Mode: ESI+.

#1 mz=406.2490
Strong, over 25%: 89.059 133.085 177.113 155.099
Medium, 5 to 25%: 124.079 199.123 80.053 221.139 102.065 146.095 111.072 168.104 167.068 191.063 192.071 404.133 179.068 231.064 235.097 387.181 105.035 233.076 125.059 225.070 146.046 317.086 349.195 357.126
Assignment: Fragments with one fitting formula: 146.046 C6H4N5+, 102.065 C3H8N3O+, 89.059 C4H9O2+. Commonly read as 89.059 (polyethylene glycol unit), though other structures fit. Formula: undetermined. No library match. RT = 187 s

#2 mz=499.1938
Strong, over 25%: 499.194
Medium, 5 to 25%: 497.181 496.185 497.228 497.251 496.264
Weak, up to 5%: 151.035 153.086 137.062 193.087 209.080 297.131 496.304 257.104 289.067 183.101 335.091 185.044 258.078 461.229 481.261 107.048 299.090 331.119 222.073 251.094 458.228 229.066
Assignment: Best ion formula, uncertain: C25H32NaO9+. This scan alone may not settle the call. RT = 185 s

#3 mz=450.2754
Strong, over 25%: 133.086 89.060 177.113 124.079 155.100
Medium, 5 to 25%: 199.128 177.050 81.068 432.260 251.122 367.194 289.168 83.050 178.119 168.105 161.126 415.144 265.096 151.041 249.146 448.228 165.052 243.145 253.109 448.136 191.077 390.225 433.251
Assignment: Fragments with one fitting formula: 133.086 C6H13O3+. Commonly read as 133.086 (polyethylene glycol unit), though other structures fit. Formula: undetermined. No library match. RT = 194 s

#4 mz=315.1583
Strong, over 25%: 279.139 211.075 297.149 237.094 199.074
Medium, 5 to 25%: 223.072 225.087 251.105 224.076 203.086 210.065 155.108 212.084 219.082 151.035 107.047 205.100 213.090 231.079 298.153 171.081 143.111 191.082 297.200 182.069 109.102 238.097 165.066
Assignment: Likely formula C19H22O4 ([M+H]+, ion C19H23O4+). RT = 190 s

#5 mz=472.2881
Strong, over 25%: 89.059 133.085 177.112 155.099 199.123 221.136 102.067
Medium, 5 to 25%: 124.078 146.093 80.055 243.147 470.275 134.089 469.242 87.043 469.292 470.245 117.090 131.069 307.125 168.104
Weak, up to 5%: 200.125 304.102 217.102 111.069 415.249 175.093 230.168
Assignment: Best ion formula, uncertain: C24H42NO8+. This scan alone may not settle the call. RT = 195 s

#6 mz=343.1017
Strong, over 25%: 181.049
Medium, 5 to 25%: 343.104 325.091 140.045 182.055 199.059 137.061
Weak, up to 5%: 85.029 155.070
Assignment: Neutral losses: C6H10O5 to 181.049. Tentatively COc1cc(C(=O)OCC2OC(O)C(O)C(O)C2O)cc(OC)c1O or a related isomer (C15H20O10, [M+H-H2O]+). RT = 188 s.
Structure candidates for C15H20O10 [M+H-H2O]+, most likely first: COc1cc(C(=O)OCC2OC(O)C(O)C(O)C2O)cc(OC)c1O 0.59 | Benzoic acid + 1O, 2MeO, O-Hex, COc1cc(C(=O)OC2OC(CO)C(O)C(O)C2O)cc(OC)c1O 0.04 | something else 0.37

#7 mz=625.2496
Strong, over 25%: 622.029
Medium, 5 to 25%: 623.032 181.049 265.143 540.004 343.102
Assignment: Best ion formula, uncertain: C30H41O14+. Much of the strong signal is not assigned to this ion. RT = 191 s

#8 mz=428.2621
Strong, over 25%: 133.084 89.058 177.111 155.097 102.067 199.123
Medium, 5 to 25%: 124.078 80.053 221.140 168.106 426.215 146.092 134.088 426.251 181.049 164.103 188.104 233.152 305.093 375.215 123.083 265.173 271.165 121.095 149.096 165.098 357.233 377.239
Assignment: Best ion formula, uncertain: C22H38NO7+. This scan alone may not settle the call. Much of the strong signal is not assigned to this ion. RT = 190 s

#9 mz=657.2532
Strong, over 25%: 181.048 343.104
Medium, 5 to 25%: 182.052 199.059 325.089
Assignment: Best ion formula, uncertain: C34H41O13+. Another ion of the same compound would help confirm this. RT = 191 s

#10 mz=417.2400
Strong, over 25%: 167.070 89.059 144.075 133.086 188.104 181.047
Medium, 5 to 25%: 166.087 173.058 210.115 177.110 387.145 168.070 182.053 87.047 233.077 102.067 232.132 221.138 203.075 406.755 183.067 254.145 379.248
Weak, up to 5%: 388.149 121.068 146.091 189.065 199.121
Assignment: Fragments with one fitting formula: 167.070 C9H11O3+, 144.075 C5H10N3O2+, 89.059 C4H9O2+. Commonly read as 89.059 (polyethylene glycol unit), though other structures fit. Formula: undetermined. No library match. RT = 187 s

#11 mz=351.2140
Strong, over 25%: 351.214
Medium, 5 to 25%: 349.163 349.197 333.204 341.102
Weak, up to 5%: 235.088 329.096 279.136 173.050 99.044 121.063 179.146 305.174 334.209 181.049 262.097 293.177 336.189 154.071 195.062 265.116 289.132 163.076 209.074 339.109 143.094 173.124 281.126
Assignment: Best ion formula, uncertain: C18H32NaO5+. The call may need more than this one scan. RT = 192 s

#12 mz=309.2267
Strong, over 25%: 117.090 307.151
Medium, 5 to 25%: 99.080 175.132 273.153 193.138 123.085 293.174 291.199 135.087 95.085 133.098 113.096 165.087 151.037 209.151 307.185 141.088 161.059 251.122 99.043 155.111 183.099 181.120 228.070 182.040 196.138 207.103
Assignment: Best ion formula, uncertain: C15H33O6+. RT = 189 s.
Structure candidates for C15H32O6 [M+H]+, most likely first: PPG (5), CC(O)COC(C)COC(C)COC(C)COC(C)CO 0.22 | CC(O)COCC(C)OC(C)COCC(C)OC(C)CO 0.06 | CC(O)COC(C)COCC(C)OCC(C)OCC(C)O 0.05 | something else 0.67

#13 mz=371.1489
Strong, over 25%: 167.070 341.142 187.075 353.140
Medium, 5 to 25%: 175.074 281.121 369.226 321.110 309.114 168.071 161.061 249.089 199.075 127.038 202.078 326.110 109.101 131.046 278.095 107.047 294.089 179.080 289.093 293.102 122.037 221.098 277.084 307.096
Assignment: Best ion formula, uncertain: C21H23O6+. This scan alone may not settle the call. RT = 194 s

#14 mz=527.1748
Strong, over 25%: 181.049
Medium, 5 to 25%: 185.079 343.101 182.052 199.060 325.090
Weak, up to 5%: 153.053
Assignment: Tentatively COc1cc(C(=O)OCC2OC(Oc3cc(OC)c(OC)c(OC)c3)C(O)C(O)C2O)cc(OC)c1O or a related isomer (C24H30O13, [M+H]+). RT = 189 s.
Structure candidates for C24H30O13 [M+H]+, most likely first: COc1cc(C(=O)OCC2OC(Oc3cc(OC)c(OC)c(OC)c3)C(O)C(O)C2O)cc(OC)c1O 0.12 | COc1cc(OC)c(OC2OC(COC(=O)c3cc(OC)c(O)c(OC)c3)C(O)C(O)C2O)c(OC)c1 (in silico) 0.04 | something else 0.84

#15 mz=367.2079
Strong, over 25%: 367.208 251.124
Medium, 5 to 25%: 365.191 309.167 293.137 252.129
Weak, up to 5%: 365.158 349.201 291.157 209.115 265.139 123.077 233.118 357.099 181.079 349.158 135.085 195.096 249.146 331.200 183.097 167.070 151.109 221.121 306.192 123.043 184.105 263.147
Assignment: Ion formula C18H32NaO6+; adduct and structure open. This scan alone may not settle the call. RT = 191 s
